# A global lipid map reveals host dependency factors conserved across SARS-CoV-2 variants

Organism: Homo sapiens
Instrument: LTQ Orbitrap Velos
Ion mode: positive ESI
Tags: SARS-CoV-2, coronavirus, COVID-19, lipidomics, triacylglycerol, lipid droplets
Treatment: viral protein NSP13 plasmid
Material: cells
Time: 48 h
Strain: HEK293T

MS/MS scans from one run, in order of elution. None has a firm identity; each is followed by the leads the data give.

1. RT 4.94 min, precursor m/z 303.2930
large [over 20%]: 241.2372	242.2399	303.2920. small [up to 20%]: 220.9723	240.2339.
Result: Tentative composition C17H37N2O2+. What was isolated is the M+2 isotope of that ion.

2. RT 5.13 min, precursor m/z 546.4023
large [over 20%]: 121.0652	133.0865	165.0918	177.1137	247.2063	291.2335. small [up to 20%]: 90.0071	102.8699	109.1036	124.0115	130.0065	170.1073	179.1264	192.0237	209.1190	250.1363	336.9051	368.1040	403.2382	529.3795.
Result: [M+NH4]+ of C29H52O8; a weak lead is CCCCCCCCCc1ccc(OCCOCCOCCOCCOCCOCCOCCO)cc1 or something close to it. Confidence 0.51.
Candidates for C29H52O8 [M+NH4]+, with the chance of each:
CCCCCCCCCc1ccc(OCCOCCOCCOCCOCCOCCOCCO)cc1 0.21
CCCCCCC(C)(C)c1ccc(OCCOCCOCCOCCOCCOCCOCCO)cc1 0.17
none of these 0.62
Peak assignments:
121.0652 C8H9O+
165.0918 C10H13O2+
209.1190 C12H17O3+
247.2063 C17H27O+
291.2335 C19H31O2+

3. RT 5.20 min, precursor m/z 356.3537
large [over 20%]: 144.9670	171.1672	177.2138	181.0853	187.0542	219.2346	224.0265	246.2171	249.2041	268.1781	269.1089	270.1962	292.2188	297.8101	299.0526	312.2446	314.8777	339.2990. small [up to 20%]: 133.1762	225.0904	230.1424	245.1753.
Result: Tentative composition C22H46NO2+. Much of the strong signal is not assigned to this ion.

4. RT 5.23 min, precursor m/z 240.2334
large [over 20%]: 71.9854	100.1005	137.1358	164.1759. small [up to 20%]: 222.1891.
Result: Tentative composition C15H30NO+. A better scan would help confirm this. Much of the strong signal is not assigned to this ion.

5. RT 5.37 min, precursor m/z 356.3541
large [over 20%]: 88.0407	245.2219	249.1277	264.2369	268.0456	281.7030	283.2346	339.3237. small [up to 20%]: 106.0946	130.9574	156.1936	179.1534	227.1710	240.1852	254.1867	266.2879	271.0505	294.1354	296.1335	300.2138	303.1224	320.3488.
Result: Tentative composition C22H46NO2+. Much of the strong signal is not assigned to this ion.

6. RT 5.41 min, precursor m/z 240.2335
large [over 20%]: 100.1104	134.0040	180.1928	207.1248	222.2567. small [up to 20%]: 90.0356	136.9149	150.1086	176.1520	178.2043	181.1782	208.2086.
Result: Tentative composition C15H30NO+. A better scan would help confirm this. Much of the strong signal is not assigned to this ion.

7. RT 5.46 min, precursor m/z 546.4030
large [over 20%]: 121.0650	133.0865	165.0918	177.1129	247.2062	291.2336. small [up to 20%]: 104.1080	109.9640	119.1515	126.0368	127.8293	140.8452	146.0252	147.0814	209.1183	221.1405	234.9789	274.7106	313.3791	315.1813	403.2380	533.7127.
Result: [M+NH4]+ of C29H52O8; a weak lead is CCCCCCCCCc1ccc(OCCOCCOCCOCCOCCOCCOCCO)cc1 or something close to it. Confidence 0.51.
Candidates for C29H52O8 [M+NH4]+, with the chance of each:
CCCCCCCCCc1ccc(OCCOCCOCCOCCOCCOCCOCCO)cc1 0.21
CCCCCCC(C)(C)c1ccc(OCCOCCOCCOCCOCCOCCOCCO)cc1 0.17
none of these 0.62
Peak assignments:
121.0650 C8H9O+
147.0814 C10H11O+
165.0918 C10H13O2+
209.1183 C12H17O3+
247.2062 C17H27O+
291.2336 C19H31O2+
315.1813 C16H27O6+

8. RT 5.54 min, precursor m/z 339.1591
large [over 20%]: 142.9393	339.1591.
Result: Tentative composition C21H23O4+. May be an in-source fragment.
